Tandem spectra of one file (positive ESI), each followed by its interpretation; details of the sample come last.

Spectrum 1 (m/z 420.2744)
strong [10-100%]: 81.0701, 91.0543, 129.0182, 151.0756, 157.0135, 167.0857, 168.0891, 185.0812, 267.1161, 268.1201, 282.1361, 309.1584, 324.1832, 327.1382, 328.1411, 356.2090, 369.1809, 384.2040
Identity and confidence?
Ion formula C24H38NO5+; adduct and structure open. A better scan would help confirm this. Much of the strong signal is not assigned to this ion. Elutes at 647 s.

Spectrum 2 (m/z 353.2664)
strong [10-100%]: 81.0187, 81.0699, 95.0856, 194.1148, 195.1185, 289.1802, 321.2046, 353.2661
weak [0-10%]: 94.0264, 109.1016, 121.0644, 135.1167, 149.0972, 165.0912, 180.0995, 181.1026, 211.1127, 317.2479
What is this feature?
Best ion formula, uncertain: C19H38NaO4+. A better scan would help confirm this. Elutes at 642 s.

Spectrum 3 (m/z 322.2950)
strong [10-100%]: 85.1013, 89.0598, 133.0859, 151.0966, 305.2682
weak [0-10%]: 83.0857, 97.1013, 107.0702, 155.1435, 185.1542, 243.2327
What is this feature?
Neutral losses: NH3 to 305.2682. Tentatively 2-[2-(2-undecoxyethoxy)ethoxy]ethanol, CCCCCCCCCCCOCCOCCOCCO or a related isomer (C17H36O4, [M+NH4]+). Elutes at 641 s.
Possible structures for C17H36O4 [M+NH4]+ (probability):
  2-[2-(2-undecoxyethoxy)ethoxy]ethanol, CCCCCCCCCCCOCCOCCOCCO, p=69%
  2-[2-[2-(9-methyldecoxy)ethoxy]ethoxy]ethanol, CC(C)CCCCCCCCOCCOCCOCCO, p=7%
  none of these, p=24%

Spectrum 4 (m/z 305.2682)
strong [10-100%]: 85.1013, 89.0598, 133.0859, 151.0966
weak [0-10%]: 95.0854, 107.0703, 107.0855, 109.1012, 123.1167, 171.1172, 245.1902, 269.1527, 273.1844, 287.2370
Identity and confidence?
Fragments: 151.0966 C6H15O4+, 107.0703 C4H11O3+, 85.1013 C6H13+. [M+H]+ of C17H36O4; probably 2-[2-(2-undecoxyethoxy)ethoxy]ethanol, CCCCCCCCCCCOCCOCCOCCO or a near isomer. Likely class: Organooxygen compounds. Elutes at 641 s.
Possible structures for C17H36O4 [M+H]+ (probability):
  2-[2-(2-undecoxyethoxy)ethoxy]ethanol, CCCCCCCCCCCOCCOCCOCCO, p=71%
  2-[2-[2-(8-methyldecoxy)ethoxy]ethoxy]ethanol, CCC(C)CCCCCCCOCCOCCOCCO, p=3%
  none of these, p=26%

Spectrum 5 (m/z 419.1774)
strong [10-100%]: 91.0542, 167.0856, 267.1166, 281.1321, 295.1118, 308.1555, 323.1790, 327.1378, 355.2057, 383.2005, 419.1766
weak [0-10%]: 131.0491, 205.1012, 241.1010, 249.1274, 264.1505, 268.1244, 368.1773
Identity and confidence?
Neutral losses: HCl to 383.2005. Low-mass fragments fit 91.0542 C7H7+. Tentative formulas, best first: C27H28ClO2+ (96% of fragment height). Elutes at 642 s.

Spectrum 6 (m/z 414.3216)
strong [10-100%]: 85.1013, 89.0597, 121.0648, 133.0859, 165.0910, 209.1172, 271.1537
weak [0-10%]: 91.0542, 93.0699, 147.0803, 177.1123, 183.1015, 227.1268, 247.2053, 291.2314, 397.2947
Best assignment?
Peaks explained: 271.1537 C14H23O5+, 165.0910 C10H13O2+, 121.0648 C8H9O+, 85.1013 C6H13+. Likely formula C23H40O5 ([M+NH4]+, ion C23H44NO5+). Elutes at 643 s.
Possible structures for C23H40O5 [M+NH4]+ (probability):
  CCCCCCC(C)(C)c1ccc(OCCOCCOCCOCCO)cc1, p=30%
  none of these, p=70%

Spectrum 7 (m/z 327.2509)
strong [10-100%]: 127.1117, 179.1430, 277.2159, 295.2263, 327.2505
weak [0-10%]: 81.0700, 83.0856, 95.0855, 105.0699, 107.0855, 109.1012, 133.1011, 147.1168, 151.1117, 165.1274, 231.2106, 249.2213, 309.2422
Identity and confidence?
Ion formula C17H36NaO4+; adduct and structure open. This ion alone may not settle the call. Elutes at 640 s.

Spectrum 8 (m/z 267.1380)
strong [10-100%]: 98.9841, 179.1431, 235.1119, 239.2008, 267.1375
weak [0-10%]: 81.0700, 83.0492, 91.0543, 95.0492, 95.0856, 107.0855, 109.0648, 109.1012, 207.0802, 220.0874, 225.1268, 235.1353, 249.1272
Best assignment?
Neutral losses: CH4O to 235.1119. Fragment formulas: 235.1119 C17H15O+, 207.0802 C15H11O+, 107.0855 C8H11+, 95.0856 C7H11+. Best ion formula, uncertain: C18H19O2+. Elutes at 636 s.

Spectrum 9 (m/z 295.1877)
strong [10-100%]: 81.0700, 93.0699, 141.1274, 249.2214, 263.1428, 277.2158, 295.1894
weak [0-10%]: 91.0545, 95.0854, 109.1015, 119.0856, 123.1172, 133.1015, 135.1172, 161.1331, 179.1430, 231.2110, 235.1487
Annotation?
Best ion formula, uncertain: C15H28NaO4+. This ion alone may not settle the call. Elutes at 643 s.

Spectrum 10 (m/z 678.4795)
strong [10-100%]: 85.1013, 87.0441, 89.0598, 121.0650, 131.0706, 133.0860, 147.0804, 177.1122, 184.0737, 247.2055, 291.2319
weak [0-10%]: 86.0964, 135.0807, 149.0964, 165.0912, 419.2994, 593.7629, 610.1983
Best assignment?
Tentative formulas, best first: C35H68NO11+ (92% of fragment height). If C35H68NO11+: fragments: 291.2319 C19H31O2+, 133.0860 C6H13O3+, 89.0598 C4H9O2+. Elutes at 639 s.

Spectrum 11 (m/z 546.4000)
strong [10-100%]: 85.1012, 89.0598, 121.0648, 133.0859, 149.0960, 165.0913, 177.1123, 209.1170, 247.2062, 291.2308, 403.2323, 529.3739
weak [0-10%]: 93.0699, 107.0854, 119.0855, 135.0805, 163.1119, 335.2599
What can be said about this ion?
Neutral losses: NH3 to 529.3739. Main product ions: 291.2308 C19H31O2+, 121.0648 C8H9O+. Tentatively CCCCCCCCCc1ccc(OCCOCCOCCOCCOCCOCCOCCO)cc1 or a related isomer (C29H52O8, [M+NH4]+). Elutes at 642 s.
Possible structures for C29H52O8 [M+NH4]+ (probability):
  CCCCCCCCCc1ccc(OCCOCCOCCOCCOCCOCCOCCO)cc1, p=22%
  CCCCCCC(C)(C)c1ccc(OCCOCCOCCOCCOCCOCCOCCO)cc1, p=18%
  none of these, p=60%

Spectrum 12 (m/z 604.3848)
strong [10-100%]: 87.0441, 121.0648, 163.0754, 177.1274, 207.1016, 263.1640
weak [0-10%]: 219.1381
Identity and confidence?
Fragment formulas: 263.1640 C16H23O3+, 177.1274 C12H17O+. Likely Cc1cc(CCC(=O)OCCOCCOCCOC(=O)CCc2cc(C)c(O)c(C(C)(C)C)c2)cc(C(C)(C)C)c1O (C34H50O8, [M+NH4]+). Elutes at 638 s.
Possible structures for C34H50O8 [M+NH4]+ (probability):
  Cc1cc(CCC(=O)OCCOCCOCCOC(=O)CCc2cc(C)c(O)c(C(C)(C)C)c2)cc(C(C)(C)C)c1O, p=85%
  none of these, p=15%

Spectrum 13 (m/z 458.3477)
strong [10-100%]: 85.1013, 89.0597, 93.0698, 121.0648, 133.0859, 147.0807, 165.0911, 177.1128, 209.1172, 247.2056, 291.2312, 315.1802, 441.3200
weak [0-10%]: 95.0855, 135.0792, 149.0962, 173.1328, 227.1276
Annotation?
Neutral losses: NH3 to 441.3200. Main product ions: 441.3200 C25H45O6+, 315.1802 C16H27O6+, 209.1172 C12H17O3+, 165.0911 C10H13O2+, 121.0648 C8H9O+, 85.1013 C6H13+. Tentatively CCCCCCCCCc1ccc(OCCOCCOCCOCCOCCO)cc1 or a related isomer (C25H44O6, [M+NH4]+). Elutes at 644 s.
Possible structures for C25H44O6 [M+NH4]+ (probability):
  CCCCCCC(C)(C)c1ccc(OCCOCCOCCOCCOCCO)cc1, p=28%
  CCCCCCCCCc1ccc(OCCOCCOCCOCCOCCO)cc1, p=14%
  none of these, p=58%

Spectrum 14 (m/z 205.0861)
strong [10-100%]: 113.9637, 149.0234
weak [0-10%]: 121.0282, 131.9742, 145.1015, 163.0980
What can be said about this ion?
Neutral losses: C4H8 to 149.0234. Likely Monobutyl phthalate, CCCCOC(=O)c1ccccc1C(=O)O (C12H14O4, [M+H-H2O]+). Elutes at 631 s.
Possible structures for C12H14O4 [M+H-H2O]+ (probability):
  Monobutyl phthalate, CCCCOC(=O)c1ccccc1C(=O)O, p=72%
  none of these, p=28%

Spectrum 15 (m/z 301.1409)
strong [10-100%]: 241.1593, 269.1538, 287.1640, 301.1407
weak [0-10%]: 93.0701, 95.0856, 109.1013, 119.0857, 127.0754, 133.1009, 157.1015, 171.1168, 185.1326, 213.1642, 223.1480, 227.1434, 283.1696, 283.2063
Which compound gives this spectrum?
Best ion formula, uncertain: C16H22NaO4+. A better scan would help confirm this. Elutes at 633 s.

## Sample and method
Source given for the study: environmental samples
Mass spectrometer: Q Exactive
Study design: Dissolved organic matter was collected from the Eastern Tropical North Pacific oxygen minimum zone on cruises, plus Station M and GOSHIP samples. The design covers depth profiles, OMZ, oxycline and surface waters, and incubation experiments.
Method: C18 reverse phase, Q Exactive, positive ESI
Extract: solid phase extraction (PPL), methanol
Material: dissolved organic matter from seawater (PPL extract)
Dataset: Lab ETNP 2017 and 2018
